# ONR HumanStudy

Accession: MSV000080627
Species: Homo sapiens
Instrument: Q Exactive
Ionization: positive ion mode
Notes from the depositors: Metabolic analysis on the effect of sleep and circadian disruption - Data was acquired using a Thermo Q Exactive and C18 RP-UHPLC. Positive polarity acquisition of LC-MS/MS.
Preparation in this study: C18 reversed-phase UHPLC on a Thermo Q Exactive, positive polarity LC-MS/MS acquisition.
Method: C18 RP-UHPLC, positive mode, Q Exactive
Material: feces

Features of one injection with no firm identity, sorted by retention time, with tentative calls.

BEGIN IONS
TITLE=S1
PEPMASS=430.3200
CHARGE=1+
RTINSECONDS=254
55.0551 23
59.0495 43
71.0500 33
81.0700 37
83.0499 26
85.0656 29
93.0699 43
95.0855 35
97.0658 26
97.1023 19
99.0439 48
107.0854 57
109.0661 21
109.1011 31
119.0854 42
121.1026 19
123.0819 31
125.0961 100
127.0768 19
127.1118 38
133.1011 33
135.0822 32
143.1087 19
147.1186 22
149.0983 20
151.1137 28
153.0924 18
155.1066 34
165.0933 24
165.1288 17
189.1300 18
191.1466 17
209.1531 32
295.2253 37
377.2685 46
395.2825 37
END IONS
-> C23H44NO6+; most likely C23H40O6 as [M+NH4]+. No structure assigned. (p = 0.77).
Peaks:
  55.0551 C4H7+
  59.0495 C3H7O+
  71.0500 C4H7O+
  81.0700 C6H9+
  83.0499 C5H7O+
  85.0656 C5H9O+
  93.0699 C7H9+
  95.0855 C7H11+
  97.0658 C6H9O+
  97.1023 C7H13+
  99.0439 C5H7O2+
  107.0854 C8H11+
  109.0661 C7H9O+
  109.1011 C8H13+
  119.0854 C9H11+
  121.1026 C9H13+
  123.0819 C8H11O+
  127.0768 C7H11O2+
  127.1118 C8H15O+
  133.1011 C10H13+
  153.0924 C9H13O2+
  155.1066 C9H15O2+
  165.1288 C11H17O+
  209.1531 C13H21O2+
  295.2253 C18H31O3+
  377.2685 C23H37O4+ loss of 2 H2O + NH3
  395.2825 C23H39O5+ loss of H2O + NH3

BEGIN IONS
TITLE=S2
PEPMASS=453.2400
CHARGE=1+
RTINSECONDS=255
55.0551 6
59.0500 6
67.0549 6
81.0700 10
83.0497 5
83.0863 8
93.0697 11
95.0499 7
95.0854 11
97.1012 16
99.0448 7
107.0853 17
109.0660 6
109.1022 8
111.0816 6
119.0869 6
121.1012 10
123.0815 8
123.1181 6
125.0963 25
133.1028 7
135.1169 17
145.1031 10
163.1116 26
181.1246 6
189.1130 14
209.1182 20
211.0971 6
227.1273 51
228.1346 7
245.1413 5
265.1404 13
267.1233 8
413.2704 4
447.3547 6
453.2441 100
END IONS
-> Low-mass fragments fit 135.1169 C10H15+, 123.1181 C9H15+, 123.0815 C8H11O+, 121.1012 C9H13+, 111.0816 C7H11O+, 109.1022 C8H13+, 109.0660 C7H9O+, 97.1012 C7H13+, 83.0863 C6H11+, 81.0700 C6H9+, 67.0549 C5H7+, 59.0500 C3H7O+, 55.0551 C4H7+. No confident formula. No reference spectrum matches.

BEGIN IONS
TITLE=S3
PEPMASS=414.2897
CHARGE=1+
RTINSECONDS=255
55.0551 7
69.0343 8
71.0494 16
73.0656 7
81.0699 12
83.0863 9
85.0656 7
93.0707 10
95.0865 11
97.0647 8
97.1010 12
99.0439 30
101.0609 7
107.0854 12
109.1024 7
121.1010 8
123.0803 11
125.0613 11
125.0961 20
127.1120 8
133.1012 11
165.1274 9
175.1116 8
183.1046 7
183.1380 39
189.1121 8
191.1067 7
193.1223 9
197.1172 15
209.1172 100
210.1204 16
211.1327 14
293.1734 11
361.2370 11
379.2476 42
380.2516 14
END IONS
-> Low-mass fragments fit 133.1012 C10H13+, 109.1024 C8H13+, 101.0609 C5H9O2+, 97.1010 C7H13+, 95.0865 C7H11+, 93.0707 C7H9+, 83.0863 C6H11+, 81.0699 C6H9+, 55.0551 C4H7+. No confident formula. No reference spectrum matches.

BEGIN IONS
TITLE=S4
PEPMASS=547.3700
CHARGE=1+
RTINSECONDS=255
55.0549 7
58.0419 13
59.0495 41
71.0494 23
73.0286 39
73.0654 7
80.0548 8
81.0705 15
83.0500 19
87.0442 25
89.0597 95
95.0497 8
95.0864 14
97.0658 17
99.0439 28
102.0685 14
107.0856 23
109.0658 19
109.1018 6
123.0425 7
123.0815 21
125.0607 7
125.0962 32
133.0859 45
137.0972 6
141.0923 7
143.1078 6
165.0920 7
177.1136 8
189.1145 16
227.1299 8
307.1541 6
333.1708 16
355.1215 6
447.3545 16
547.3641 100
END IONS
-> Low-mass fragments fit 143.1078 C8H15O2+, 141.0923 C8H13O2+, 137.0972 C9H13O+, 125.0607 C7H9O2+, 123.0815 C8H11O+, 109.1018 C8H13+, 109.0658 C7H9O+, 107.0856 C8H11+, 97.0658 C6H9O+, 95.0864 C7H11+, 89.0597 C4H9O2+, 87.0442 C4H7O2+, 81.0705 C6H9+, 73.0286 C3H5O2+, 59.0495 C3H7O+, 55.0549 C4H7+. No confident formula. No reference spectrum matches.

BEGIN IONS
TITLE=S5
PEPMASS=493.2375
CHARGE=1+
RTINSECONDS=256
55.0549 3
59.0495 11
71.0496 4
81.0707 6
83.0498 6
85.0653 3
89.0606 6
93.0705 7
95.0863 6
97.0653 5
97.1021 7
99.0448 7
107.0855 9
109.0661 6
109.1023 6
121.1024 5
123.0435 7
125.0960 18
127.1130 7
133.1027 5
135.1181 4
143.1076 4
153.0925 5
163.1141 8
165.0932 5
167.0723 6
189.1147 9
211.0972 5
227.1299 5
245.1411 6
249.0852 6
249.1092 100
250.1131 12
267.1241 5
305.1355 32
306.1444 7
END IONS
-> C24H38NaO9+; most likely C24H38O9 as [M+Na]+. No structure assigned. (p = 0.84).
Peaks:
  59.0495 C3H7O+
  71.0496 C4H7O+
  81.0707 C6H9+
  83.0498 C5H7O+
  89.0606 C4H9O2+
  93.0705 C7H9+
  95.0863 C7H11+
  97.0653 C6H9O+
  97.1021 C7H13+
  99.0448 C5H7O2+
  107.0855 C8H11+
  109.0661 C7H9O+
  109.1023 C8H13+
  121.1024 C9H13+
  123.0435 C7H7O2+
  127.1130 C8H15O+
  133.1027 C10H13+
  135.1181 C10H15+
  211.0972 C11H15O4+
  227.1299 C12H19O4+
  249.1092 C12H18NaO4+
  267.1241 C14H19O5+

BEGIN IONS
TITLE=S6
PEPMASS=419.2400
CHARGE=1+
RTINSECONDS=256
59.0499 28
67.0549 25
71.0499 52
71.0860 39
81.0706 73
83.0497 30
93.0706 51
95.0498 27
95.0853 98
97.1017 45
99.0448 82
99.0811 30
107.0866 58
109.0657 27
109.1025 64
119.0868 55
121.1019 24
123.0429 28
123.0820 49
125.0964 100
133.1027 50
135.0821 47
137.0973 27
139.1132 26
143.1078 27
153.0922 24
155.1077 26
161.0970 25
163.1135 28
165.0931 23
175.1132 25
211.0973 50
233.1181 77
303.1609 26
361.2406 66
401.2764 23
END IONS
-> Low-mass fragments fit 155.1077 C9H15O2+, 143.1078 C8H15O2+, 139.1132 C9H15O+, 137.0973 C9H13O+, 121.1019 C9H13+, 109.1025 C8H13+, 107.0866 C8H11+, 97.1017 C7H13+, 93.0706 C7H9+, 81.0706 C6H9+, 71.0860 C5H11+, 67.0549 C5H7+, 59.0499 C3H7O+. Ranked ion formulas (unconfirmed): C24H35O6+, score 0.25. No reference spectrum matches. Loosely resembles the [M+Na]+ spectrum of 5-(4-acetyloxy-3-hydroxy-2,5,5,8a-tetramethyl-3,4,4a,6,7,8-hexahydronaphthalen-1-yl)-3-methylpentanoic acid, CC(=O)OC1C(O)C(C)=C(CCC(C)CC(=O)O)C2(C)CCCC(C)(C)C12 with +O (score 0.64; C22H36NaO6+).

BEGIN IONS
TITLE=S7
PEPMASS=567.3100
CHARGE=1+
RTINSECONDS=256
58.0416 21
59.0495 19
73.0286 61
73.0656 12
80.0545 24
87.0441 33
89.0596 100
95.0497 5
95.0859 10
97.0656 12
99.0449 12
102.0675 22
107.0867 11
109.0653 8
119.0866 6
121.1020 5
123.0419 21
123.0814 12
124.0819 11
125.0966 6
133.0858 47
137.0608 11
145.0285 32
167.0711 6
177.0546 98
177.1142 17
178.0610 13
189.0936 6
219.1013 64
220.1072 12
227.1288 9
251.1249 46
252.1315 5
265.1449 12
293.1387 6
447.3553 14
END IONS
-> Low-mass fragments fit 123.0814 C8H11O+, 121.1020 C9H13+, 107.0867 C8H11+, 95.0859 C7H11+, 89.0596 C4H9O2+, 87.0441 C4H7O2+, 73.0286 C3H5O2+, 59.0495 C3H7O+. No confident formula. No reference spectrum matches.

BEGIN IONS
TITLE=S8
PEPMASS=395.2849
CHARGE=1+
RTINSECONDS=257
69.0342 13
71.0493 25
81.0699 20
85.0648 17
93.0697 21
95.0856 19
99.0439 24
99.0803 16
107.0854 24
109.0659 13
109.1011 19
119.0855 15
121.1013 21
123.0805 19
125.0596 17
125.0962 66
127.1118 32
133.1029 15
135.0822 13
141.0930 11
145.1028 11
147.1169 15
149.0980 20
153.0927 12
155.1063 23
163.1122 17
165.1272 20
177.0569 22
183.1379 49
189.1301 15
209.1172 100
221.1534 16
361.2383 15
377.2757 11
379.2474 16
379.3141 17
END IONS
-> Mass differences fit H2O to 377.2757. Low-mass fragments fit 147.1169 C11H15+, 121.1013 C9H13+, 119.0855 C9H11+, 109.1011 C8H13+, 109.0659 C7H9O+, 95.0856 C7H11+, 81.0699 C6H9+. Ranked ion formulas (unconfirmed): C20H43O5S+, score 0.10. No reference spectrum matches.
